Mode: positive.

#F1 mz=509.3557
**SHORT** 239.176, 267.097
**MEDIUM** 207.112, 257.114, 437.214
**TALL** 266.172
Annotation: Ion formula probably C26H50N2NaO6+. Another ion of the same compound would help confirm this. Confidence 0.74. Eluted at 20.1 min.

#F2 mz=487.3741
**SHORT** 147.116 [C11H15+], 273.198
**MEDIUM** 55.055 [C4H7+], 72.079 [C4H10N+], 83.089, 123.115 [C9H15+], 191.144 [C13H19O+]
**TALL** 163.145 [C7H19N2O2+], 180.168, 208.168 [C13H22NO+], 226.175
Annotation: Ion formula probably C26H51N2O6+. This scan alone may not settle the call. Confidence 0.72. Eluted at 20.2 min.
Chance of each structure for C13H25NO3 [2M+H]+: 13-amino-13-oxotridecanoic acid, NC(=O)CCCCCCCCCCCC(=O)O (in silico) (0.12); something else (0.88)

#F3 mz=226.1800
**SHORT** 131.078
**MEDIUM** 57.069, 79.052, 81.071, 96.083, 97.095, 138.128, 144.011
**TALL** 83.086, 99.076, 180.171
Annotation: C13H24NO2+; most likely C13H23NO2 as [M+H]+. No structure assigned. Eluted at 19.9 min.

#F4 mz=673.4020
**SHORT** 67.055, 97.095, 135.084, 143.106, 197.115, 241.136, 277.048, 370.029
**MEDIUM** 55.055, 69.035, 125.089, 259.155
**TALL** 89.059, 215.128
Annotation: Small ions: 89.059 C4H9O2+, 55.055 C4H7+. Possible markers: 89.059 (polyethylene glycol unit). Eluted at 19.4 min.

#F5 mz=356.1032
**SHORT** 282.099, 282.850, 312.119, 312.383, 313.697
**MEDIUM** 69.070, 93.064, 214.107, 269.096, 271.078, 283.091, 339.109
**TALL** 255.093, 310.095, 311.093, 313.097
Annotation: Precursor loses HNCO to 313.097, CH2O2 to 310.095. Small ions: 69.070 C5H9+. Eluted at 20.1 min.

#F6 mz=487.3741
**SHORT** 180.931, 208.917
**MEDIUM** 57.070 [C4H9+], 83.088, 84.078, 111.074, 128.104, 137.130 [C10H17+], 163.212, 179.893, 180.169, 181.154, 252.115, 331.114, 373.247
**TALL** 71.047 [C4H7O+], 97.100 [C7H13+], 133.097 [C5H13N2O2+], 161.124, 163.145 [C7H19N2O2+], 208.166, 226.178 [C13H24NO2+]
Annotation: Ion formula probably C26H51N2O6+. This scan alone may not settle the call. Confidence 0.79. Eluted at 20.0 min.

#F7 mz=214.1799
**SHORT** 161.129
**MEDIUM** 55.056 [C4H7+], 91.054 [C7H7+], 95.104, 121.097, 135.116 [C10H15+ (C2H9NO2 lost)], 200.806
**TALL** 67.053 [C5H7+], 69.070 [C5H9+], 81.069 [C6H9+], 93.069 [C7H9+], 95.080, 109.101 [C8H13+]
Annotation: Ion formula probably C12H24NO2+. Confidence 0.86. Eluted at 19.6 min.

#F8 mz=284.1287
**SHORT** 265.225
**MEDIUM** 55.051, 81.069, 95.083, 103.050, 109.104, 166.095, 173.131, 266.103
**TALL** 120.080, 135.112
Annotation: Ion formula C17H18NO3+; adduct and structure open. This scan alone may not settle the call. Some main peaks are unassigned, so the spectrum may be mixed. Eluted at 19.2 min.

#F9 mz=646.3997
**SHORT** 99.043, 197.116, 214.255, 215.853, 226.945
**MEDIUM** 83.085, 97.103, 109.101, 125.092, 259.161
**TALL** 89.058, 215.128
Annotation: Small ions: 97.103 C7H13+, 83.085 C6H11+. Eluted at 19.2 min.

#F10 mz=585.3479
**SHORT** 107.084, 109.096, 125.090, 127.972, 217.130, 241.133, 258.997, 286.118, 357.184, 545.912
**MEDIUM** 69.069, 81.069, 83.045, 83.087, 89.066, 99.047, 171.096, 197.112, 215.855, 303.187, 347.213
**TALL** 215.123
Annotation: Ion formula C27H53O13+; adduct and structure open. This scan alone may not settle the call. Some main peaks are unassigned, so the spectrum may be mixed. Eluted at 19.0 min.

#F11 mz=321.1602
**SHORT** 247.079, 260.106 [C18H14NO+ (C2H7NO lost)], 273.100 [C18H13N2O+ (C2H8O lost)], 273.331, 275.149, 285.115, 287.104
**MEDIUM** 69.032 [C4H5O+], 251.810, 259.110 [C19H15O+ (CH6N2O lost)], 261.102 [C17H13N2O+ (C3H8O lost)], 286.122 [C20H16NO+ (H2O + NH3 lost)], 288.116, 301.133, 303.143
**TALL** 246.084, 256.130 [C16H18NO2+ (C4H3N lost)], 274.122 [C19H16NO+ (CH5NO lost)], 321.157 [C20H21N2O2+ precursor]
Annotation: Ion formula probably C20H21N2O2+. Confidence 0.61. Eluted at 19.7 min.

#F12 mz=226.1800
**SHORT** 96.045 [C5H6NO+]
**MEDIUM** 57.071 [C4H9+], 69.067, 84.076, 93.069 [C7H9+], 128.106 [C7H14NO+ (C6H10O lost)], 178.083, 181.148
**TALL** 81.070 [C6H9+], 83.046
Annotation: Ion formula probably C13H24NO2+. Confidence 0.86. Eluted at 19.9 min.

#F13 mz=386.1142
**SHORT** 208.080, 271.111 [C20H15O+], 296.107 [C21H14NO+ (CH2N2O3 lost)]
**MEDIUM** 130.083, 204.064 [C11H10NO3+]
**TALL** 324.113 [C21H14N3O+ (CH2O3 lost)], 350.086
Annotation: [M+H]+ of C22H15N3O4, probably chromopyrrolic acid, O=C(O)c1[nH]c(C(=O)O)c(-c2c[nH]c3ccccc23)c1-c1c[nH]c2ccccc12. Confidence 0.79. Eluted at 18.6 min.
Chance of each structure for C22H15N3O4 [M+H]+: chromopyrrolic acid, O=C(O)c1[nH]c(C(=O)O)c(-c2c[nH]c3ccccc23)c1-c1c[nH]c2ccccc12 (0.79); something else (0.21)

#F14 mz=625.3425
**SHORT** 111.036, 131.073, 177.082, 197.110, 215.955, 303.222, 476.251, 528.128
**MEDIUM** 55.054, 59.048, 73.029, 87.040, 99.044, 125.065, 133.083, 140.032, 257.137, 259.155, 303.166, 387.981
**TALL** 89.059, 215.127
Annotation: Small ions: 89.059 C4H9O2+, 73.029 C3H5O2+, 59.048 C3H7O+, 55.054 C4H7+. Possible markers: 89.059 (polyethylene glycol unit). Eluted at 18.8 min.

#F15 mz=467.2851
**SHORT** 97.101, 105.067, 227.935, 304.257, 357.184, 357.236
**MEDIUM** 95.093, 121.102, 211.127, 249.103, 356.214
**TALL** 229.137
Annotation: Small ions: 121.102 C9H13+, 97.101 C7H13+. Eluted at 19.6 min.

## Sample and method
Species: Streptomyces sp.
Mass spectrometer: 6530A Q-TOF LC/MS
Preparation in this study: Bacterial extracts at 300 ng/uL, 2 uL injection, reverse phase C18 LC, positive electrospray ionization on an Agilent 6530A Q-TOF.
This injection: latitude and longitude as deposited: 18.06 N, 89.48 W; strain: KL111A
Title: Mexican Actinobacterial Isolates
Repository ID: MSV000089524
